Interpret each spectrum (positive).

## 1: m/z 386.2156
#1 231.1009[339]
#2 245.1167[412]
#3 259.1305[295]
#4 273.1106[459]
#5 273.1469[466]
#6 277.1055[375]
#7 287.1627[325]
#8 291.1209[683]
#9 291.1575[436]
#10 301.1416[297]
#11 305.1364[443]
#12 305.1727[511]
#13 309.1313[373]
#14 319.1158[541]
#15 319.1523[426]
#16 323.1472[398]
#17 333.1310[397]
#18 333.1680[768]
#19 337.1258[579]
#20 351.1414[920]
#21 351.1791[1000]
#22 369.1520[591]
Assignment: Losses from the precursor: H2O + NH3 to 351.1791. Likely formula C19H28O7 ([M+NH4]+, ion C19H32NO7+). (p = 0.87). RT 6.3 min.

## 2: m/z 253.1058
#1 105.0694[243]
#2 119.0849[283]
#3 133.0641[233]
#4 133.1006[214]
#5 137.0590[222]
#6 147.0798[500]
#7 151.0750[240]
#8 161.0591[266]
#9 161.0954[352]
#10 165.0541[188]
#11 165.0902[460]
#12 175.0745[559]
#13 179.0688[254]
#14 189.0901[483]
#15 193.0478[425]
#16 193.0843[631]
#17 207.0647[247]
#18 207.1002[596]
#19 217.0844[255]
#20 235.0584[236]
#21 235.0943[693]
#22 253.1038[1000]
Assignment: Losses from the precursor: H2O to 235.0943, CH2O2 to 207.1002, C2H4O2 to 193.0843, CH2O2 + H2O to 189.0901. Fragments with one fitting formula: 151.0750 C9H11O2+, 133.1006 C10H13+, 119.0849 C9H11+, 105.0694 C8H9+. Formula: undetermined. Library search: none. RT 3.7 min.

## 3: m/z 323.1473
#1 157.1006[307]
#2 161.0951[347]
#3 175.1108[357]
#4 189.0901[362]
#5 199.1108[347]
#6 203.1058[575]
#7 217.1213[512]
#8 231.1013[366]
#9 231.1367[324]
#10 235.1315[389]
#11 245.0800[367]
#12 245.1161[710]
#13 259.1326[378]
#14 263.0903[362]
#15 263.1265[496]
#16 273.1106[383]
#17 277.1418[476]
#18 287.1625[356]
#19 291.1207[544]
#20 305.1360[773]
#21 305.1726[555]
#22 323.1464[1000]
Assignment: Losses from the precursor: H2O to 305.1360, CH4O to 291.1207, CH2O2 to 277.1418, C2H4O2 to 263.1265. Likely formula C17H22O6 ([M+H]+, ion C17H23O6+). (p = 0.88). RT 6.3 min.

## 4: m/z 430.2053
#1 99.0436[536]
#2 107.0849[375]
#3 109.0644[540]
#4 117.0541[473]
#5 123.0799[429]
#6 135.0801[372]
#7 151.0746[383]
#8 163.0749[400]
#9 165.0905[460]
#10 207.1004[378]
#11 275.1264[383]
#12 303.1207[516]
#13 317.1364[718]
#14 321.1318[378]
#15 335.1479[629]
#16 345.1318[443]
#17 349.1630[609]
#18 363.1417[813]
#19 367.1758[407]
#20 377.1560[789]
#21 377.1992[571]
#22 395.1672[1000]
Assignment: Ion formula probably C20H32NO9+. (p = 0.84). RT 6.3 min.

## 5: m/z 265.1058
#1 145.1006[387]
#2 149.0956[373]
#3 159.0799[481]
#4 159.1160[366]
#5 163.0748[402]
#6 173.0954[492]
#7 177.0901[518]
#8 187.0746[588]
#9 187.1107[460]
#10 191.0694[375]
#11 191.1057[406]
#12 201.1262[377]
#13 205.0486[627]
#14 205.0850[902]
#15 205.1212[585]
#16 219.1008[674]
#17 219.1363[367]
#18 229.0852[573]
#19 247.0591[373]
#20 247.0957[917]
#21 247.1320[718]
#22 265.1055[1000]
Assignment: Losses from the precursor: H2O to 247.0957, 2 H2O to 229.0852, CH2O2 to 219.1008, C2H4O2 to 205.0850. Ion formula probably C14H17O5+. Another ion of the same compound would help confirm this. (p = 0.73). RT 4.9 min.

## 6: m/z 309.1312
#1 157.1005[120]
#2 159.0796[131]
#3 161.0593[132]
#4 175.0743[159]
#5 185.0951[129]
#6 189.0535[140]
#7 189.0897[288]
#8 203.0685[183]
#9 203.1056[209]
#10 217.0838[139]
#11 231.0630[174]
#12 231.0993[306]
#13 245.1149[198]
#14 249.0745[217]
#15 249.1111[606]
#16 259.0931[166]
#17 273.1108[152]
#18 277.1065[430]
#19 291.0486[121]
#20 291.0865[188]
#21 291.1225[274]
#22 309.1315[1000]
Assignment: Likely calcium adduct ion: CaC10H25N2O6+. (p = 0.59). RT 3.9 min.

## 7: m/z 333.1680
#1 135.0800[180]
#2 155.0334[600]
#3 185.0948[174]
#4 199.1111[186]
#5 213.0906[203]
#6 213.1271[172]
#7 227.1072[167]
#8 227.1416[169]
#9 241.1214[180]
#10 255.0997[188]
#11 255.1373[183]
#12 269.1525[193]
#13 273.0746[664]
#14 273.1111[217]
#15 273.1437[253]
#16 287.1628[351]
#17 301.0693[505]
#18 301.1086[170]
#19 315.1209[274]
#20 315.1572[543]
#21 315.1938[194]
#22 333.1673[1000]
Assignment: Losses from the precursor: H2O to 315.1572, CH2O2 to 287.1628, CH2O2 + H2O to 269.1525. Composition C19H25O5+; not identified further. (p = 0.97). RT 6.5 min.

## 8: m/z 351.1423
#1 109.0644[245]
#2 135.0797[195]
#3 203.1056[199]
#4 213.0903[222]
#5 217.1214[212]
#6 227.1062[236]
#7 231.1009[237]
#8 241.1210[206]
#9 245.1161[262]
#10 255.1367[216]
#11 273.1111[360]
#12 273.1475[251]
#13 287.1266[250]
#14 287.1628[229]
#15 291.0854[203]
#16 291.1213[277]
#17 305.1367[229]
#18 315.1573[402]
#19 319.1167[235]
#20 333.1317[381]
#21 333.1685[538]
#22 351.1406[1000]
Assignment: Losses from the precursor: H2O to 333.1317, CH4O to 319.1167, C2H4O2 to 291.1213, CH2O2 + H2O to 287.1266. Likely formula C18H22O7 ([M+H]+, ion C18H23O7+). (p = 0.87). RT 5.8 min.

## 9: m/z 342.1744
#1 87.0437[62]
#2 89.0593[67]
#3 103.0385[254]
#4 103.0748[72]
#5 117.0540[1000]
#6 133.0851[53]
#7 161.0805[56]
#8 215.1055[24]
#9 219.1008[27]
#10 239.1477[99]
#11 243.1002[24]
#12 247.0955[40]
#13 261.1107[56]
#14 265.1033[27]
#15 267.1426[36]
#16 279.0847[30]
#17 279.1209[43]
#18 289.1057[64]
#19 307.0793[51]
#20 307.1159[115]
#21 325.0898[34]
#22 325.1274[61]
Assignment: Tentatively COC(=O)COCCOCCOCCOCCOCC(=O)O or a related isomer (C13H24O9, [M+NH4]+). Class: Carboxylic acids and derivatives. (p = 0.50). RT 3.7 min.
Ranked candidates for C13H24O9 [M+NH4]+: 0.24 COC(=O)COCCOCCOCCOCCOCC(=O)O; 0.76 other

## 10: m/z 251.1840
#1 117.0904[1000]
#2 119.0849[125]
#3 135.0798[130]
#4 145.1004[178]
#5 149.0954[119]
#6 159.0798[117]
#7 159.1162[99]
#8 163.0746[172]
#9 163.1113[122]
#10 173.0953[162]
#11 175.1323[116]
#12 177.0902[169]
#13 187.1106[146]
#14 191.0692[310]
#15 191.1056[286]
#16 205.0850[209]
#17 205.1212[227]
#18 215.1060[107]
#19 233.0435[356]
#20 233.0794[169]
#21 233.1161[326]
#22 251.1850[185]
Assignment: Likely formula C12H26O5 ([M+H]+, ion C12H27O5+). Much of the strong signal is not assigned to this ion. RT 4.5 min.

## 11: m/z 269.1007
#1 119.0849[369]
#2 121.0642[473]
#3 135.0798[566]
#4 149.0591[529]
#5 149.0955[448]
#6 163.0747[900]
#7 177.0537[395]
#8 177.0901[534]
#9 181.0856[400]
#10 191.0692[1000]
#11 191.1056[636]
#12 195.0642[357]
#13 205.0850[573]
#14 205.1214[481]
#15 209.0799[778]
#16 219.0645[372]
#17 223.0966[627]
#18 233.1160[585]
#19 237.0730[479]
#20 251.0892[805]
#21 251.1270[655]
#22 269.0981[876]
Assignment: Losses from the precursor: H2O to 251.0892, CH2O2 to 223.0966, C2H4O2 to 209.0799, CH2O2 + H2O to 205.0850. Fragments with one fitting formula: 149.0955 C10H13O+, 135.0798 C9H11O+, 121.0642 C8H9O+, 119.0849 C9H11+. Formula: undetermined. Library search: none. RT 4.1 min.

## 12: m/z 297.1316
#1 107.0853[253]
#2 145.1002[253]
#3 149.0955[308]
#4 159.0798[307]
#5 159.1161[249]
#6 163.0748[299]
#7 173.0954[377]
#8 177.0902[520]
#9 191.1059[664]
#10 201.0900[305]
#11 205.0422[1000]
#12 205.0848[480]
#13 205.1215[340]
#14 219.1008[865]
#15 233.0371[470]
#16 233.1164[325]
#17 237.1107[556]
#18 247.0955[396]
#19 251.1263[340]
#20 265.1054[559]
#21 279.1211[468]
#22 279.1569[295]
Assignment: Losses from the precursor: H2O to 279.1211, CH4O to 265.1054, CH2O2 to 251.1263, C2H4O2 to 237.1107. Likely formula C15H20O6 ([M+H]+, ion C15H21O6+). (p = 0.79). RT 5.7 min.

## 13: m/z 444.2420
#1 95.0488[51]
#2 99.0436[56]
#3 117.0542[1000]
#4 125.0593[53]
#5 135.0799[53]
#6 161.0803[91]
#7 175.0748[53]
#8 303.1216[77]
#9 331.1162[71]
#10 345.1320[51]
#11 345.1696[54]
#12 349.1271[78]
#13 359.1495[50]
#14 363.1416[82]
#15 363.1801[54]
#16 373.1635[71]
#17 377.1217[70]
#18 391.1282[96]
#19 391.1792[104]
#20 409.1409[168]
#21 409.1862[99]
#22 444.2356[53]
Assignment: Tentatively COC(=O)COCCOCCOCCOCCOCCOCCOCC(=O)OC or a related isomer (C18H34O11, [M+NH4]+). Class: Carboxylic acids and derivatives. (p = 0.51). RT 5.3 min.
Ranked candidates for C18H34O11 [M+NH4]+: 0.34 COC(=O)COCCOCCOCCOCCOCCOCCOCC(=O)OC; 0.04 O=C(O)CCOCCOCCOCCOCCOCCOCCOCCC(=O)O; 0.62 other

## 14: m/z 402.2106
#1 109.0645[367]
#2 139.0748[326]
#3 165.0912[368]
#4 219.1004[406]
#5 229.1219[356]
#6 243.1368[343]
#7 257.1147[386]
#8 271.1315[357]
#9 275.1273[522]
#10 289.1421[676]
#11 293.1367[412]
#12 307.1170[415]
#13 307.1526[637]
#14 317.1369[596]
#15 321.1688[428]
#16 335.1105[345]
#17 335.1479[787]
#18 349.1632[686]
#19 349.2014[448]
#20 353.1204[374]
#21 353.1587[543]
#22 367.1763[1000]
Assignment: Likely formula C19H28O8 ([M+NH4]+, ion C19H32NO8+). (p = 0.94). RT 6.6 min.

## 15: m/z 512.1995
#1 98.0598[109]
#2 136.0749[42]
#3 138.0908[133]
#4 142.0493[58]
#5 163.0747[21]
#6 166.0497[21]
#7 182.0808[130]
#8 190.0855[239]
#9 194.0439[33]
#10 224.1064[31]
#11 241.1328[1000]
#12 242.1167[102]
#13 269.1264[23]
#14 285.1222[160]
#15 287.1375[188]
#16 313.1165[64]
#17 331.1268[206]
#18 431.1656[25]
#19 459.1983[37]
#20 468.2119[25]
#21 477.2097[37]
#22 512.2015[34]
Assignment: Fragments with one fitting formula: 142.0493 C6H8NO3+, 138.0908 C8H12NO+, 98.0598 C5H8NO+. Formula: undetermined. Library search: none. RT 5.8 min.

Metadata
Source given for the study: environmental samples
Mass spectrometer: Q Exactive
Extract: solid phase extraction (PPL), methanol
Material: soil dissolved organic matter
Method: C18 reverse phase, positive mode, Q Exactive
Study: Soil DOM
MassIVE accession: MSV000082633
